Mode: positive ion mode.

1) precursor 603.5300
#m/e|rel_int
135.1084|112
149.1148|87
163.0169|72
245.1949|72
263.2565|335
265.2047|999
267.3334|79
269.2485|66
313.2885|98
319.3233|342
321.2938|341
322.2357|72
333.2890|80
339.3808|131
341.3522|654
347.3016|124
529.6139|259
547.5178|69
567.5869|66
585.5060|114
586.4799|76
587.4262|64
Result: The ion is C39H71O4+. A better scan would help confirm this. Much of the strong signal is not assigned to this ion. Observed at 4853 s.

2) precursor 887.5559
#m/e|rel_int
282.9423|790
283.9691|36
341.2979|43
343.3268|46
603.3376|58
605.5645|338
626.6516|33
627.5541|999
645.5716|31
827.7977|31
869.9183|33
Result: C45H85NaO13P+; most likely C45H85O13P as [M+Na]+. No structure assigned. A better scan would help confirm this. Observed at 4731 s.
Peaks: m/z 605.5645 C43H73O+

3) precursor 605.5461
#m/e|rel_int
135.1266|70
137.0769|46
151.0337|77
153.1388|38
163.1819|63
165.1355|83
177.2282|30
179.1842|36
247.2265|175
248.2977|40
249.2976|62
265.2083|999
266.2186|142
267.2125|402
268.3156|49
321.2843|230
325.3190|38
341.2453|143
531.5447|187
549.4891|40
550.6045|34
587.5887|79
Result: Ion formula probably C39H73O4+. A better scan would help confirm this. Observed at 4840 s.

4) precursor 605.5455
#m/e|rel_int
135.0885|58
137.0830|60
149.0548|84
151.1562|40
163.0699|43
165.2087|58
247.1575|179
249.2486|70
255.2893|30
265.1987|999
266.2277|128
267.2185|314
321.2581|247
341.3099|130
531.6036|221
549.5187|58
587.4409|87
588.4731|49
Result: Ion formula probably C39H73O4+. A better scan would help confirm this. Observed at 4776 s.

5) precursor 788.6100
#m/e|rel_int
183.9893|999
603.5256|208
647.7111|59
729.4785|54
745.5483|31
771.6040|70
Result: Ion formula probably C44H87NO8P+. A better scan would help confirm this. Observed at 4830 s.

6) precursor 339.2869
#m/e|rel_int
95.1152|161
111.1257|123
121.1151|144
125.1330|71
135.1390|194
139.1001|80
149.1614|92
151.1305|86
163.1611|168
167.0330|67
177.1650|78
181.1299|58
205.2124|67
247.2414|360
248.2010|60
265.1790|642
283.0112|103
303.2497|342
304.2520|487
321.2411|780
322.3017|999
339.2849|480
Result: Ion formula probably C21H39O3+. Much of the strong signal is not assigned to this ion. Observed at 4843 s.

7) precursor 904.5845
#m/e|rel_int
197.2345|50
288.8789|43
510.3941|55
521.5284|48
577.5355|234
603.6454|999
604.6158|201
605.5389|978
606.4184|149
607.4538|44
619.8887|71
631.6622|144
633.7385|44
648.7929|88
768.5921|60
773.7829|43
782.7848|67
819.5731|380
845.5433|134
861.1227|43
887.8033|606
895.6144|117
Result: Ion formula probably C47H87NO13P+. A better scan would help confirm this. Observed at 4817 s.

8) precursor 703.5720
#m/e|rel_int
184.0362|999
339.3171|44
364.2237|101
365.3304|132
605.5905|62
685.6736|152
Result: Formula candidates: C39H80N2O6P+ 0.10. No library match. Observed at 4802 s.

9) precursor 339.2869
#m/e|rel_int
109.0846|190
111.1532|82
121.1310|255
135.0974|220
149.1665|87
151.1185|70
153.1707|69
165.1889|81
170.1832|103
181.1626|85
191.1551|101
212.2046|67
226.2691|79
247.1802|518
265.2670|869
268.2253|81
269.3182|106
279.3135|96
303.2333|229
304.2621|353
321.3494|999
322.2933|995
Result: The ion is C21H39O3+. A better scan would help confirm this. Much of the strong signal is not assigned to this ion. Observed at 4757 s.

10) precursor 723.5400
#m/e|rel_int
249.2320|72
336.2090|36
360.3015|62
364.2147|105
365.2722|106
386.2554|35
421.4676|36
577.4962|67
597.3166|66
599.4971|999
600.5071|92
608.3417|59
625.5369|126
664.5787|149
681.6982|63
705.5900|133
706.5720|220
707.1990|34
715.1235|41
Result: Formula candidates: C39H81O7P2+ 0.20. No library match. Observed at 4820 s.

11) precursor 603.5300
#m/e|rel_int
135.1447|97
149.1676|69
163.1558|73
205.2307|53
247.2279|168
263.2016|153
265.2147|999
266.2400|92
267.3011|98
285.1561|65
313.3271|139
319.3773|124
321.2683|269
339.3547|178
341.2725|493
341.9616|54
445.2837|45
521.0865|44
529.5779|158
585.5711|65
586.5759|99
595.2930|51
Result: Ion formula probably C39H71O4+. Observed at 4790 s.

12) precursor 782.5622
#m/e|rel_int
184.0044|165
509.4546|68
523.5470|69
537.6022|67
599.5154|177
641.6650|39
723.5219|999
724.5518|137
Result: Ion formula probably C44H81NO8P+. A better scan would help confirm this. Observed at 4808 s.

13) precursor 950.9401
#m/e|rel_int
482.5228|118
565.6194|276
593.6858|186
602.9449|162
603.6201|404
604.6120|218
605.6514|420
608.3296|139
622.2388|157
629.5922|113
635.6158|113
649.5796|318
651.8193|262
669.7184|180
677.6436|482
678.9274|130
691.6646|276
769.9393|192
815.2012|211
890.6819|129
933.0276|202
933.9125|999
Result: Ion formula probably C61H124NO5+. Observed at 4742 s.

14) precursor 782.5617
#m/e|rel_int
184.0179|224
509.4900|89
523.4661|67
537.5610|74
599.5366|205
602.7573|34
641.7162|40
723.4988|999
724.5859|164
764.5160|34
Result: The ion is C42H82NNaO8P+. A better scan would help confirm this. Observed at 4743 s.

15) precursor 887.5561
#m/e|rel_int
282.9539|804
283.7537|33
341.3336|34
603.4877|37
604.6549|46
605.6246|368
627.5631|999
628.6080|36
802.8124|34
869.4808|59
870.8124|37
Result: Ion formula probably C47H84O13P+. A better scan would help confirm this. Observed at 4858 s.

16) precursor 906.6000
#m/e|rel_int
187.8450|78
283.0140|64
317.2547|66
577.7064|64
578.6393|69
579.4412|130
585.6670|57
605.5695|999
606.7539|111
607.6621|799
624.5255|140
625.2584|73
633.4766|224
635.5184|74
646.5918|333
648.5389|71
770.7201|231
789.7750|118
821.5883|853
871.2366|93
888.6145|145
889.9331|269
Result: Ion formula probably C47H89NO13P+. Observed at 4872 s.

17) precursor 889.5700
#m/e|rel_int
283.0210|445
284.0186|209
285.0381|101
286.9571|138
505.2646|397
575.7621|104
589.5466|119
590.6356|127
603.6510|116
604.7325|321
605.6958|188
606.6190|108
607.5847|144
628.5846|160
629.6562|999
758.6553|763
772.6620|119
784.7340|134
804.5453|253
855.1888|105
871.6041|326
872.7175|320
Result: Ion formula probably C45H87NaO13P+. Observed at 4888 s.

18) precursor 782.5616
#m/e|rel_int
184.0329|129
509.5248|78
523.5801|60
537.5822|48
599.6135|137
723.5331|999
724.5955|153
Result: Ion formula probably C44H81NO8P+. A better scan would help confirm this. Observed at 4871 s.

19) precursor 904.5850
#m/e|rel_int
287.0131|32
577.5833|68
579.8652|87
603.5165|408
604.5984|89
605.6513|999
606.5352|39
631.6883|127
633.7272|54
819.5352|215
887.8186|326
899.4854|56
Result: Ion formula probably C47H87NO13P+. Observed at 4880 s.

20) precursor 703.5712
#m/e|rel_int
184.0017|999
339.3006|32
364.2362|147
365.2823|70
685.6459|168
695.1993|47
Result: Formula candidates: C46H75N2O3+ 0.13. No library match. Observed at 4865 s.

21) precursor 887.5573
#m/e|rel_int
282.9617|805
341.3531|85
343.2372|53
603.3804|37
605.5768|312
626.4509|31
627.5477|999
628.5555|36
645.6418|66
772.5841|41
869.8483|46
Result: Tentatively the lipid PI 38:4 (C47H83O13P, [M+H]+). A better scan would help confirm this. Observed at 4796 s.
Peaks: m/z 343.2372 C19H36O3P+; m/z 627.5477 C45H71O+

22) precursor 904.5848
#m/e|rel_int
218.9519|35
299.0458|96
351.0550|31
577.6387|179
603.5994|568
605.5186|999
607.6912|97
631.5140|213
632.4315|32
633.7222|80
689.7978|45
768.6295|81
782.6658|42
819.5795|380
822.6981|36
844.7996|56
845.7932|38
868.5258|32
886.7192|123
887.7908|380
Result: Ion formula probably C47H87NO13P+. Observed at 4753 s.

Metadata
Sample origin: Homo sapiens
Mass spectrometer: LTQ Orbitrap Velos
Preparation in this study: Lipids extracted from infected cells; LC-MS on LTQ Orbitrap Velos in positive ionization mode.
This injection: material: cells; time: 0 h post-infection; strain: 2B4; method: lipidomics, positive ionization, LTQ Orbitrap Velos; treatment: mock infection; dose: MOI 5
Study: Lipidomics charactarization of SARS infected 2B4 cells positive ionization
